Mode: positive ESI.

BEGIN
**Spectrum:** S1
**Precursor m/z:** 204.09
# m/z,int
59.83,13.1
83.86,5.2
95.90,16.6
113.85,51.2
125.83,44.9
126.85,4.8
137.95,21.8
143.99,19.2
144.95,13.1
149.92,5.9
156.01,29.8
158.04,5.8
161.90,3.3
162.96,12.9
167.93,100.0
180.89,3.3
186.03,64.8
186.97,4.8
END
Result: Tentative composition C8H14NO5+. The call may need more than this one scan. Retention 1075 s. CE 35.

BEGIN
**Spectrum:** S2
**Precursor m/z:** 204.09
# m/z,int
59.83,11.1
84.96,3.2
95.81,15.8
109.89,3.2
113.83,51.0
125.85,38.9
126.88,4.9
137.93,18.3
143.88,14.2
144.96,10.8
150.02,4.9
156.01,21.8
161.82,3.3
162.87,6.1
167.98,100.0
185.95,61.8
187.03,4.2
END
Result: Tentative composition C8H14NO5+. The call may need more than this one scan. Retention 1016 s. CE 35.

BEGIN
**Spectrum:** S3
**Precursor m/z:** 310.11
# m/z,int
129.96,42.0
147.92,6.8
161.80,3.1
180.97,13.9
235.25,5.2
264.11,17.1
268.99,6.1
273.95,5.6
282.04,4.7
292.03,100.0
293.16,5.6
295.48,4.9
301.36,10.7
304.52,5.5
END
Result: Tentative composition C11H20NO9+. The call may need more than this one scan. Retention 1107 s. CE 35.

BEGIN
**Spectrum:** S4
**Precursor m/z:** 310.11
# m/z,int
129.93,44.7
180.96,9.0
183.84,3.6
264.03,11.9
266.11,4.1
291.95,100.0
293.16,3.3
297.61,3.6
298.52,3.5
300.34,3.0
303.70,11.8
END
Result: Tentative composition C11H20NO9+. The call may need more than this one scan. Retention 1113 s. CE 35.

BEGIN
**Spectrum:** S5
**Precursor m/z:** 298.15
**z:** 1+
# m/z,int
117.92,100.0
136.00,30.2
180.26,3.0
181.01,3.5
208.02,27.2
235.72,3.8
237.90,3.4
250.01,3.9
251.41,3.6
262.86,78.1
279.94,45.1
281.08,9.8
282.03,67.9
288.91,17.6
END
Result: Tentative composition C11H24NO8+. The call may need more than this one scan. Retention 981 s. CE 35.

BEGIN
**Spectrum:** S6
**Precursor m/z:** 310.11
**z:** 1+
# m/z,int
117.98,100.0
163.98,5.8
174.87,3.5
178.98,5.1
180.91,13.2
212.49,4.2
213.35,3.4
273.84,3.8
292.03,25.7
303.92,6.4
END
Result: Tentative composition C11H20NO9+. The call may need more than this one scan. Retention 930 s. CE 35.

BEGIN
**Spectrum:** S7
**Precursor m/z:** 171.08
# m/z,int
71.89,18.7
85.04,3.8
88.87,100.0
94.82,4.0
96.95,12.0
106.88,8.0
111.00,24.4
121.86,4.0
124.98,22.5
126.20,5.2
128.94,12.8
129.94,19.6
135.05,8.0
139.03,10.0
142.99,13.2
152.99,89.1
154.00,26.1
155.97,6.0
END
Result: Tentative composition C7H11N2O3+. The call may need more than this one scan. Retention 1102 s. CE 35.

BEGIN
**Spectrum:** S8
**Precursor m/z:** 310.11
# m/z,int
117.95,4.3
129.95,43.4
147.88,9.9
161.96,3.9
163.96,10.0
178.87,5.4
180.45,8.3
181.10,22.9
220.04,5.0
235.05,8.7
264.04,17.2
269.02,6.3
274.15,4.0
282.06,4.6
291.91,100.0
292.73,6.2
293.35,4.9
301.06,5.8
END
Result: Tentative composition C11H20NO9+. The call may need more than this one scan. Retention 1077 s. CE 35.

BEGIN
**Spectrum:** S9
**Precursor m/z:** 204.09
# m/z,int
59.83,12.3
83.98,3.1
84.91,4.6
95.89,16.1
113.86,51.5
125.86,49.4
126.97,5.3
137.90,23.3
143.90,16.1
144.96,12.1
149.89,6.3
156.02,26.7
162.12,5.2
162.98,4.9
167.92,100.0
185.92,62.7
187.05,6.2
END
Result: Tentative composition C8H14NO5+. The call may need more than this one scan. Retention 964 s. CE 35.

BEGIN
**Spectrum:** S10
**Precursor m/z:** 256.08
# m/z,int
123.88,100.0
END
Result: Tentative composition C11H14NO6+. The call may need more than this one scan. Retention 981 s. CE 35.

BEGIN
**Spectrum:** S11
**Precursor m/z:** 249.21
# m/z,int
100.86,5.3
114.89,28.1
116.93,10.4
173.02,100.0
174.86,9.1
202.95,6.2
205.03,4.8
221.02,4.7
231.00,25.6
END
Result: Tentative composition C13H29O4+. The call may need more than this one scan. Retention 1096 s. CE 35.

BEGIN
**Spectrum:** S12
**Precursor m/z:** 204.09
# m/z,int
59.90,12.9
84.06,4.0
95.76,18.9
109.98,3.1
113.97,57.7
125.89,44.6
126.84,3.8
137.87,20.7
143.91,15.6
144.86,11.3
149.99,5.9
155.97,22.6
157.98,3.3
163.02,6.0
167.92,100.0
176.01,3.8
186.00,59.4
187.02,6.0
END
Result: Tentative composition C8H14NO5+. The call may need more than this one scan. Retention 1014 s. CE 35.

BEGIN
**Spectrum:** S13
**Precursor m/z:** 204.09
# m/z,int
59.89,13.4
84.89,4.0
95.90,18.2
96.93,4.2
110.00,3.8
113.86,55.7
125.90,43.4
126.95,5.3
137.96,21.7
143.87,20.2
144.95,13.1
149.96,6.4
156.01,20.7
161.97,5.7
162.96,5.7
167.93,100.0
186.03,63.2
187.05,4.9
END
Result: Tentative composition C8H14NO5+. The call may need more than this one scan. Retention 957 s. CE 35.

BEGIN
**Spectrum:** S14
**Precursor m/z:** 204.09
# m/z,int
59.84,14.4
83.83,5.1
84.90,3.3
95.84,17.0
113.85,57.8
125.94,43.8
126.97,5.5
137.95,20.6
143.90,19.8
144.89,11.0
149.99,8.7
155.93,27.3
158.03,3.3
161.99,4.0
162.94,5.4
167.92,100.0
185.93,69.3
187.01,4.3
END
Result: Tentative composition C8H14NO5+. The call may need more than this one scan. Retention 993 s. CE 35.

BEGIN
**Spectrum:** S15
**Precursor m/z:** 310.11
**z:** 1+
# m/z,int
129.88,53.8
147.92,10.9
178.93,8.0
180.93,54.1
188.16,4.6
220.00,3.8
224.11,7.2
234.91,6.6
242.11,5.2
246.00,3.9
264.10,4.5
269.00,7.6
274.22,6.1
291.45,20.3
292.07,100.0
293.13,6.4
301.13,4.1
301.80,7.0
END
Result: Tentative composition C11H20NO9+. The call may need more than this one scan. Retention 1081 s. CE 35.

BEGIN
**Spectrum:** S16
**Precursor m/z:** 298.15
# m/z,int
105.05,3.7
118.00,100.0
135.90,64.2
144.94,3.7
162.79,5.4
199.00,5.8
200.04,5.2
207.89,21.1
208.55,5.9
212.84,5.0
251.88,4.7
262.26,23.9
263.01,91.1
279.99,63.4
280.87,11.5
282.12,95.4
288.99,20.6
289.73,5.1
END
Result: Tentative composition C11H24NO8+. The call may need more than this one scan. Retention 978 s. CE 35.

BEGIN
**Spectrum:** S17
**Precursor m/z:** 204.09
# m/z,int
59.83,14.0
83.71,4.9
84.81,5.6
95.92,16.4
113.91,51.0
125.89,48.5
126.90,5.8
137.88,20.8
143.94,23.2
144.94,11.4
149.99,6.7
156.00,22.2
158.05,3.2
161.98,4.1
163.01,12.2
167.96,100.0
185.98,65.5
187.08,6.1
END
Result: Tentative composition C8H14NO5+. The call may need more than this one scan. Retention 1041 s. CE 35.

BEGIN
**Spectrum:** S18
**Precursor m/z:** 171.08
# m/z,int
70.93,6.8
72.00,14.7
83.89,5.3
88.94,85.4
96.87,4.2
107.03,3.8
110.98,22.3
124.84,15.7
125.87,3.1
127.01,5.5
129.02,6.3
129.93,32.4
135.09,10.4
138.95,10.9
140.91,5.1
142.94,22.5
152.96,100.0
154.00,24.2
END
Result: Tentative composition C7H11N2O3+. The call may need more than this one scan. Retention 1100 s. CE 35.

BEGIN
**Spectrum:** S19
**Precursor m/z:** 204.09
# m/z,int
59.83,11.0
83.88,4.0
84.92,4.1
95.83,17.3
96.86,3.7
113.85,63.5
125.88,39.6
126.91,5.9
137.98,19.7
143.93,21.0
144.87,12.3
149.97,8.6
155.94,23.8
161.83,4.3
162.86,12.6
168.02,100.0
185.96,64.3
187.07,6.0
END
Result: Tentative composition C8H14NO5+. The call may need more than this one scan. Retention 1045 s. CE 35.

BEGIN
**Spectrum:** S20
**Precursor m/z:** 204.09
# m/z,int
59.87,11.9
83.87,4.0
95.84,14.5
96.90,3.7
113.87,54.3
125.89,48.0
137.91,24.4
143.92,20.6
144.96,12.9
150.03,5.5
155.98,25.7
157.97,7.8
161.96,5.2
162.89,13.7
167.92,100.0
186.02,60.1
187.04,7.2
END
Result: Tentative composition C8H14NO5+. The call may need more than this one scan. Retention 1071 s. CE 35.

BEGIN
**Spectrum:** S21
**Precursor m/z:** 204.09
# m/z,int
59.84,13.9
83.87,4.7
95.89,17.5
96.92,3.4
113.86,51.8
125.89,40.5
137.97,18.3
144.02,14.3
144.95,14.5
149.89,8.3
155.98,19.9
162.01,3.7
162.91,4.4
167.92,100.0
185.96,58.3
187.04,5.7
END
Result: Tentative composition C8H14NO5+. The call may need more than this one scan. Retention 985 s. CE 35.

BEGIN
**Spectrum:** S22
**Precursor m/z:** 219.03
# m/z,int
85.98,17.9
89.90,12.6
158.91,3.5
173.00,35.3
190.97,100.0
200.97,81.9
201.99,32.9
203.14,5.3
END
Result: Tentative composition C9H8NaO5+. The call may need more than this one scan. Retention 961 s. CE 35.

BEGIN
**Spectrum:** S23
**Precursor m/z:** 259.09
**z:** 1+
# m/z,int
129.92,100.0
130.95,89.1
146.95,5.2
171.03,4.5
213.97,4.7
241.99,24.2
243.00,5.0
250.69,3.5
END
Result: Tentative composition C10H15N2O6+. The call may need more than this one scan. Retention 1103 s. CE 35.

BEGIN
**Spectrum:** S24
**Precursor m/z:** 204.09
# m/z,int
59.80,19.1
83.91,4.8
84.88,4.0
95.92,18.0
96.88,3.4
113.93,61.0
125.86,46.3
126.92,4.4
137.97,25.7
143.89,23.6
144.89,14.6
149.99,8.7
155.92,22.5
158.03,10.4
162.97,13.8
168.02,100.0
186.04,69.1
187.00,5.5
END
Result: Tentative composition C8H14NO5+. The call may need more than this one scan. Retention 1100 s. CE 35.

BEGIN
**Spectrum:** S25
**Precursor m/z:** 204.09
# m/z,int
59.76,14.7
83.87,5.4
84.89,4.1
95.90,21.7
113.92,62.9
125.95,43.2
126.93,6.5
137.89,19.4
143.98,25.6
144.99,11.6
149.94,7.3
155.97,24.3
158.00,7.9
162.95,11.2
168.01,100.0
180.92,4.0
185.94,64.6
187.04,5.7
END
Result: Tentative composition C8H14NO5+. The call may need more than this one scan. Retention 1102 s. CE 35.

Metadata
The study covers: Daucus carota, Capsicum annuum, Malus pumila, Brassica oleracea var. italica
Mass spectrometer: LTQ-FT (Thermo Fisher Scientific)
This injection: organism: Brassica rapa var. pekinensis; tissue: shoot; isolate: KDRI2022_SE62_KP005
Study: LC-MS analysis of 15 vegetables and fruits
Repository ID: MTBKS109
